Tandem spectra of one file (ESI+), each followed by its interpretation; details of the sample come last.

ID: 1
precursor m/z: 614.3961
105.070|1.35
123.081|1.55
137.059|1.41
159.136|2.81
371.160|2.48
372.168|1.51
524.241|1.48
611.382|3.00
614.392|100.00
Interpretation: Ion formula probably C38H52N3O4+. This scan alone may not settle the call. It comes off at 6.8 min.

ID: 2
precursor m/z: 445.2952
109.100|8.79
133.099|13.12
145.100|9.31
147.117|15.30 = C11H15+
157.100|18.40
159.118|26.83
171.117|11.07 = C13H15+
175.112|15.99 = C12H15O+
253.195|91.02 = C19H25+
254.197|13.83
255.210|9.55 = C19H27+
271.205|100.00 = C19H27O+
272.209|34.91
445.299|11.89 = C27H41O5+ (precursor)
Interpretation: C27H41O5+; most likely C27H40O5 as [M+H]+. No structure assigned. Class: Steroids and steroid derivatives. This scan alone may not settle the call. It comes off at 6.6 min.

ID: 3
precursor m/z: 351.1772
123.039|10.24
177.088|10.06 = C9H14NaO2+
179.070|16.04 = C10H11O3+
195.096|9.53
223.095|6.69
235.094|47.78 = C11H16NaO4+
236.097|6.99
237.111|12.96 = C11H18NaO4+
291.124|7.87
293.137|100.00 = C14H22NaO5+
294.141|15.39
349.163|10.18
349.192|12.02
351.176|46.95 = C17H28NaO6+ (precursor)
Interpretation: C17H28NaO6+; most likely C17H28O6 as [M+Na]+. No structure assigned. This scan alone may not settle the call. It comes off at 9.7 min.

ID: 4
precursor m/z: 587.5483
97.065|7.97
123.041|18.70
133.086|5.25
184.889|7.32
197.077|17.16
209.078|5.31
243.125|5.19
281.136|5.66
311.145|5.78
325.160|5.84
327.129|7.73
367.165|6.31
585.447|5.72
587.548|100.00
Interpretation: Ion formula probably C36H72N2NaO2+. Another ion of the same compound would help confirm this. It comes off at 9.0 min.

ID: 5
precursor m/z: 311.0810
92.050|10.68 = C6H6N+ (piece *c1ccc(N)cc1)
108.044|32.01 = C6H6NO+
141.053|2.99
154.061|9.31 = C6H8N3O2+ (piece *Nc1cc(OC)nc(OC)n1)
155.068|6.15
156.011|38.94 = C6H6NO2S+ (piece *S(=O)(=O)c1ccc(N)cc1)
156.077|100.00 = C6H10N3O2+ (piece *Nc1cc(OC)nc(OC)n1)
157.013|3.43
157.079|6.23
173.058|7.16
218.022|8.69 = C6H8N3O4S+ (piece *S(=O)(=O)Nc1cc(OC)nc(OC)n1)
230.079|4.40
245.103|12.34 = C12H13N4O2+
311.080|19.70 = C12H15N4O4S+ (precursor)
Interpretation: Likely Sulfadimethoxine, COc1cc(NS(=O)(=O)c2ccc(N)cc2)nc(OC)n1 (C12H14N4O4S, [M+H]+). Class: Benzene and substituted derivatives. It comes off at 3.9 min.
Possible structures for C12H14N4O4S [M+H]+ (probability): 0.79 Sulfadimethoxine, COc1cc(NS(=O)(=O)c2ccc(N)cc2)nc(OC)n1; 0.09 sulphamoprine, COc1cc(OC)nc(NS(=O)(=O)c2ccc(N)cc2)n1; 0.05 Sulfadoxine, COc1ncnc(NS(=O)(=O)c2ccc(N)cc2)c1OC; 0.07 none of these

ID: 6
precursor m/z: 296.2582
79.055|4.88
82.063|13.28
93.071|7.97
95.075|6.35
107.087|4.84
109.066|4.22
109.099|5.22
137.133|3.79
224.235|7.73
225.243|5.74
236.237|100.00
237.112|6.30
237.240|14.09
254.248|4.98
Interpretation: Neutral losses: C2H4O2 to 236.237. Ranked ion formulas (unconfirmed): C18H34NO2+, score 0.28. It comes off at 6.3 min.

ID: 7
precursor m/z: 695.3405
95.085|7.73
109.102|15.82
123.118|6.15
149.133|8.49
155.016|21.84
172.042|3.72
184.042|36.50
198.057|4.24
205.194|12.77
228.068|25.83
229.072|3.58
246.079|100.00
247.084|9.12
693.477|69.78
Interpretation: Small ions: 149.133 C11H17+, 109.102 C8H13+, 95.085 C7H11+. It comes off at 6.6 min.

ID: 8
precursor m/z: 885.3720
119.086|61.33 = C9H11+
137.057|7.62
571.161|11.15 = C36H29O3P2+
573.179|6.22 = C29H35O8P2+
649.209|25.10
650.204|9.52
651.213|7.28
689.236|24.43
690.241|11.71
767.285|37.13 = C51H45O3P2+
768.290|21.96 = C51H46O3P2+•
807.318|39.11 = C47H53O8P2+
808.340|16.47
885.369|100.00 = C53H59O8P2+ (precursor)
Interpretation: [M+H]+ of C53H58O8P2; best candidate, uncertain: CC(C)(c1ccccc1)c1ccc(OP2(=O)OCC3(CO2)COP(=O)(Oc2ccc(C(C)(C)c4ccccc4)cc2C(C)(C)c2ccccc2)OC3)c(C(C)(C)c2ccccc2)c1. It comes off at 9.0 min.
Possible structures for C53H58O8P2 [M+H]+ (probability): 0.51 CC(C)(c1ccccc1)c1ccc(OP2(=O)OCC3(CO2)COP(=O)(Oc2ccc(C(C)(C)c4ccccc4)cc2C(C)(C)c2ccccc2)OC3)c(C(C)(C)c2ccccc2)c1; 0.49 none of these

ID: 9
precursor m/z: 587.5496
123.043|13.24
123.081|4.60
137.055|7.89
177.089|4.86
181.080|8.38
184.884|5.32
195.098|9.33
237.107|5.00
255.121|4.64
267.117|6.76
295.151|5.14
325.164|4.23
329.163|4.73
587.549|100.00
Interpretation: Ion formula probably C36H72N2NaO2+. Another ion of the same compound would help confirm this. It comes off at 9.0 min.

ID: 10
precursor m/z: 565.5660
123.041|12.56
211.096|5.80
223.091|9.75
237.112|8.22
265.104|6.82
281.295|18.68 = C18H37N2+
282.281|82.91
283.284|18.36
295.152|7.65
299.305|14.72 = C18H39N2O+
310.310|100.00 = C20H40NO+
311.314|14.78
327.338|16.82 = C20H43N2O+
565.564|6.82 = C36H73N2O2+ (precursor)
Interpretation: [M+H]+ of C36H72N2O2; probably N-[2-(hexadecanoylamino)ethyl]octadecanamide, CCCCCCCCCCCCCCCCCC(=O)NCCNC(=O)CCCCCCCCCCCCCCC or a near isomer. Class: Fatty Acyls. This scan alone may not settle the call. It comes off at 9.0 min.
Possible structures for C36H72N2O2 [M+H]+ (probability): 0.74 N-[2-(hexadecanoylamino)ethyl]octadecanamide, CCCCCCCCCCCCCCCCCC(=O)NCCNC(=O)CCCCCCCCCCCCCCC; 0.26 none of these

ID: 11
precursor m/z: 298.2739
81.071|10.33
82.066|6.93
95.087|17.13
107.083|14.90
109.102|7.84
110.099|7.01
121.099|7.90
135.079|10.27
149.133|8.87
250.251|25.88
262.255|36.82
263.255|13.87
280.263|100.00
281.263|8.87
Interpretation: Ion formula C18H36NO2+; adduct and structure open. This scan alone may not settle the call. It comes off at 5.7 min.

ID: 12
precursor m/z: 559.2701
137.096|7.63 = C9H13O+
371.125|9.27
431.186|17.29 = C27H27O5+
432.190|11.38
457.200|31.81 = C29H29O5+
458.205|12.30
485.273|8.81
495.255|9.08 = C33H35O4+
499.245|11.43
513.263|100.00 = C33H37O5+
514.266|34.06
515.267|8.76
541.257|50.88 = C34H37O6+
542.262|21.88
Interpretation: Ion formula probably C34H39O7+. It comes off at 7.5 min.
Possible structures for C34H38O7 [M+H]+ (probability): 0.22 CC1(C)CCCC2(C)C3=CC(=O)C(=O)C(=C4C(=O)C5C(C)(C)CCCC5(C)c5cc(O)c(O)cc54)C3=C(O)C(O)=C12; 0.06 CC(=O)C1=C(O)C2(O)C(=O)C3=C(O)c4c(O)ccc(-c5ccc(C(C)C)cc5)c4CC3(C)CC2(C)C(C(C)C)C1=O; 0.72 none of these

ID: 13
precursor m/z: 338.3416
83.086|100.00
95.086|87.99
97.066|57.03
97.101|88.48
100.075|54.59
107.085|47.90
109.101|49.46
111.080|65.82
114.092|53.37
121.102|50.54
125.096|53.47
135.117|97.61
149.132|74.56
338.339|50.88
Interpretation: Ranked ion formulas (unconfirmed): C22H44NO+, score 0.87. Top candidate: [M+H]+ of C22H43NO. Under C22H44NO+: main product ions: 149.132 C11H17+, 135.117 C10H15+, 125.096 C8H13O+, 121.102 C9H13+, 114.092 C6H12NO+, 111.080 C7H11O+, 109.101 C8H13+, 107.085 C8H11+, 100.075 C5H10NO+, 97.101 C7H13+, 97.066 C6H9O+, 95.086 C7H11+, 83.086 C6H11+. It comes off at 9.7 min.

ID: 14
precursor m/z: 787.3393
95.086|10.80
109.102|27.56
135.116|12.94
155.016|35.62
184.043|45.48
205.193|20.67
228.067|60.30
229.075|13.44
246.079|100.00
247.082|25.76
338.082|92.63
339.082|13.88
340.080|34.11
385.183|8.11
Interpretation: Small ions: 109.102 C8H13+, 95.086 C7H11+. It comes off at 7.1 min.

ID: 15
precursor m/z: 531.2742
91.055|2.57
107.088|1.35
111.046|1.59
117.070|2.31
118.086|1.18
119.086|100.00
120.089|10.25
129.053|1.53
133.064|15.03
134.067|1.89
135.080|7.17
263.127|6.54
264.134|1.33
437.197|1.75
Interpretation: Small ions: 135.080 C9H11O+, 119.086 C9H11+. It comes off at 5.8 min.

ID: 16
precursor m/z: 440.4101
85.064|9.91 = C5H9O+
95.087|5.59
102.092|23.30 = C5H12NO+
209.080|6.35
235.132|8.45
237.108|6.09
283.263|96.39 = C18H35O2+
284.268|23.94
300.289|17.91 = C18H38NO2+
340.321|100.00 = C21H42NO2+
341.326|25.27
357.235|9.78
385.177|5.97
440.408|46.34 = C27H54NO3+ (precursor)
Interpretation: C27H54NO3+; most likely C27H53NO3 as [M+H]+. No structure assigned. This scan alone may not settle the call. It comes off at 7.3 min.
Possible structures for C27H53NO3 [M+H]+ (probability): 0.16 CCCCCCCCCCCCCCCC(=O)OCCN1C(C)(C)CC(O)CC1(C)C (in silico); 0.84 none of these

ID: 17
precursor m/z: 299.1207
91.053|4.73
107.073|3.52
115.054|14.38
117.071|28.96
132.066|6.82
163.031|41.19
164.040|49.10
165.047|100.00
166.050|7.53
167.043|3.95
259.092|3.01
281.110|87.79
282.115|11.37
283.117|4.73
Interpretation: Neutral losses: H2O to 281.110. Small ions: 132.066 C5H10NO3+, 115.054 C9H7+. It comes off at 4.0 min.

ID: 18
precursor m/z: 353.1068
118.067|2.28
130.067|2.38
145.076|100.00 = C9H9N2+
146.079|8.70
151.032|2.02
163.032|13.29 = C8H7N2S+
164.039|3.98
165.048|24.02 = C8H9N2S+
171.056|4.90 = C10H7N2O+
174.054|1.68
178.044|4.52 = C8H8N3S+
180.058|3.21
189.066|3.50
190.070|1.99
Interpretation: Ion formula probably C18H17N4O2S+. It comes off at 4.0 min.

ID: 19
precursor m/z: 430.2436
81.071|5.47 = C6H9+
84.082|2.88
99.044|5.78 = C5H7O2+
102.092|7.09 = C5H12NO+
115.039|15.72 = C5H7O3+ (piece *C(=O)CCC(=O)OC)
123.117|19.54 = C9H15+
124.120|3.28
159.065|37.16 = C7H11O4+ (piece *CCOC(=O)CCC(=O)OC)
160.068|4.06
176.091|3.44
216.122|100.00 = C10H18NO4+
217.126|12.70
242.140|5.67
430.243|7.11 = C21H36NO8+ (precursor)
Interpretation: Likely COC(=O)CCC(=O)OCCN1C(C)(C)CC(OC(=O)CCC(=O)OC)CC1(C)C (C21H35NO8, [M+H]+). Class: Carboxylic acids and derivatives. It comes off at 3.5 min.
Possible structures for C21H35NO8 [M+H]+ (probability): 0.78 COC(=O)CCC(=O)OCCN1C(C)(C)CC(OC(=O)CCC(=O)OC)CC1(C)C; 0.22 none of these

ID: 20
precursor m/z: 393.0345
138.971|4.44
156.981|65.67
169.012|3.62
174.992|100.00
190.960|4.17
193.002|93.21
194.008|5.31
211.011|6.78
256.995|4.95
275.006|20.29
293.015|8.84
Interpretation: Ranked ion formulas (unconfirmed): C11H13N4O10S+, score 0.41. It comes off at 0.4 min.

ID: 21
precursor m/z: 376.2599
125.072|2.98 = C6H9N2O+
126.054|3.12 = C6H8NO2+
208.145|4.90 = C11H18N3O+
209.129|20.89 = C11H17N2O2+
210.130|3.38
218.129|9.97 = C12H16N3O+
219.113|3.32 = C12H15N2O2+
275.175|11.93 = C16H23N2O2+ (piece *c1cc(NC(=O)C(C)(C)C)cc(NC(=O)C(C)(C)C)c1)
292.202|30.42 = C16H26N3O2+ (piece *Nc1cc(NC(=O)C(C)(C)C)cc(NC(=O)C(C)(C)C)c1)
293.188|16.19 = C19H23N3+•
294.191|2.93
302.186|37.23 = C17H24N3O2+
303.190|7.02
376.260|100.00 = C21H34N3O3+ (precursor)
Interpretation: Likely CC(C)(C)C(=O)Nc1cc(NC(=O)C(C)(C)C)cc(NC(=O)C(C)(C)C)c1 (C21H33N3O3, [M+H]+). Class: Benzene and substituted derivatives. It comes off at 5.5 min.
Possible structures for C21H33N3O3 [M+H]+ (probability): 0.71 CC(C)(C)C(=O)Nc1cc(NC(=O)C(C)(C)C)cc(NC(=O)C(C)(C)C)c1; 0.29 none of these

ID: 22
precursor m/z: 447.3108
99.044|5.73 = C5H7O2+
133.099|6.46
147.117|12.23 = C11H15+
159.118|9.54 = C12H15+
161.133|7.53 = C12H17+
165.046|12.23
255.211|100.00 = C19H27+
256.212|24.38
271.211|9.08
273.222|72.17 = C19H29O+
274.224|13.43
419.173|10.60
437.190|5.33
447.311|7.49 = C27H43O5+ (precursor)
Interpretation: Ion formula probably C27H43O5+. This scan alone may not settle the call. It comes off at 6.8 min.

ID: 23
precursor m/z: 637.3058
133.096|4.24
147.118|8.98 = C11H15+
295.111|6.76 = C22H15O+
337.025|27.03
393.088|28.30
394.083|5.88
469.115|10.12
525.182|38.16 = C25H35O8P2+
526.189|11.42 = C25H36O8P2+•
581.242|100.00 = C29H43O8P2+
582.246|29.59
583.259|5.58 = C29H45O8P2+
635.479|4.79
637.307|26.25 = C33H51O8P2+ (precursor)
Interpretation: Ion formula probably C33H51O8P2+. It comes off at 8.1 min.
Possible structures for C33H50O8P2 [M+H]+ (probability): 0.47 CC(C)(C)c1ccc(OP2(=O)OCC3(CO2)COP(=O)(Oc2ccc(C(C)(C)C)cc2C(C)(C)C)OC3)c(C(C)(C)C)c1; 0.53 none of these

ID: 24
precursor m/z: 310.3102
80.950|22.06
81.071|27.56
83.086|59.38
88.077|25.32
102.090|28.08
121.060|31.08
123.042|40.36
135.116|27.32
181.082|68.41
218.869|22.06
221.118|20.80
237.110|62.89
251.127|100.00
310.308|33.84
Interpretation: Ion formula probably C20H40NO+. This scan alone may not settle the call. Some main peaks are unassigned, so the spectrum may be mixed. It comes off at 9.2 min.

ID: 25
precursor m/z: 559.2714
137.096|11.72 = C9H13O+
431.184|19.60
439.188|11.66
455.184|13.35 = C29H27O5+
457.203|43.65
485.275|14.61
495.254|16.77 = C33H35O4+
499.253|12.68
513.264|100.00 = C33H37O5+
514.270|38.79
515.266|11.36
523.242|15.45
541.260|52.20 = C34H37O6+
542.257|20.45
Interpretation: Ion formula probably C34H39O7+. It comes off at 7.4 min.
Possible structures for C34H38O7 [M+H]+ (probability): 0.22 CC1(C)CCCC2(C)C3=CC(=O)C(=O)C(=C4C(=O)C5C(C)(C)CCCC5(C)c5cc(O)c(O)cc54)C3=C(O)C(O)=C12; 0.06 CC(=O)C1=C(O)C2(O)C(=O)C3=C(O)c4c(O)ccc(-c5ccc(C(C)C)cc5)c4CC3(C)CC2(C)C(C(C)C)C1=O; 0.72 none of these

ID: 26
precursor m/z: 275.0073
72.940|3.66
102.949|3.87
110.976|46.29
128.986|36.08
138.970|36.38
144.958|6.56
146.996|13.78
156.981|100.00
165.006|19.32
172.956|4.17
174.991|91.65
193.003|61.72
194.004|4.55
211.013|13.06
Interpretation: Likely metal adduct ion. It comes off at 0.3 min.

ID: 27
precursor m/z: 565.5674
123.041|5.02
181.085|5.72
237.109|3.39
251.123|4.70
281.293|15.32
282.279|69.82 = C18H36NO+
283.281|21.18
299.305|15.92 = C18H39N2O+
309.327|15.62 = C20H41N2+
310.311|100.00 = C20H40NO+
311.314|18.04
327.335|18.63
328.335|4.45
565.567|7.21 = C36H73N2O2+ (precursor)
Interpretation: [M+H]+ of C36H72N2O2; a weak lead is N-[2-(hexadecanoylamino)ethyl]octadecanamide, CCCCCCCCCCCCCCCCCC(=O)NCCNC(=O)CCCCCCCCCCCCCCC or something close to it. This scan alone may not settle the call. It comes off at 9.2 min.
Possible structures for C36H72N2O2 [M+H]+ (probability): 0.56 N-[2-(hexadecanoylamino)ethyl]octadecanamide, CCCCCCCCCCCCCCCCCC(=O)NCCNC(=O)CCCCCCCCCCCCCCC; 0.44 none of these

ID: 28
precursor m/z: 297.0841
83.086|5.80 = C6H11+
95.087|3.97
121.101|4.17
131.049|3.82
163.031|6.15
202.104|4.17
255.132|4.17
259.059|3.92
264.049|13.34
277.076|4.41
279.075|100.00 = C14H10F3N2O+
280.078|16.41
295.111|5.40
297.082|19.84 = C14H12F3N2O2+ (precursor)
Interpretation: Likely Flunixin, Cc1c(Nc2ncccc2C(=O)O)cccc1C(F)(F)F (C14H11F3N2O2, [M+H]+). Class: Benzene and substituted derivatives. This scan alone may not settle the call. It comes off at 5.0 min.
Possible structures for C14H11F3N2O2 [M+H]+ (probability): 0.86 Flunixin, Cc1c(Nc2ncccc2C(=O)O)cccc1C(F)(F)F; 0.14 none of these

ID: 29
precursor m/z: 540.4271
81.070|4.03 = C6H9+
89.061|3.80
102.091|10.29 = C5H12NO+
123.117|19.86 = C9H15+
124.119|4.05
283.264|42.97 = C18H35O2+
284.265|6.00
300.287|3.98
340.320|100.00 = C21H42NO2+
341.324|22.01
342.326|5.48
366.342|5.01
538.669|5.28
540.425|19.31 = C31H58NO6+ (precursor)
Interpretation: C31H58NO6+; most likely C31H57NO6 as [M+H]+. No structure assigned. Class: Fatty Acyls. It comes off at 7.4 min.
Possible structures for C31H57NO6 [M+H]+ (probability): 0.23 CCCCCCCCCCCCCCCC(=O)OCCN1C(C)(C)CC(OC(=O)CCC(=O)O)CC1(C)C (in silico); 0.77 none of these

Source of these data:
Source: Diceros bicornis
Instrument: maXis
Preparation in this study: Serum extracted with methanol; C18 reversed-phase UHPLC on Bruker maXis Q-TOF, positive mode LC-MS/MS.
Sample metadata: extract: methanol; treatment: digested; material: serum
Title: SD Zoo - Rhino serum - 2020
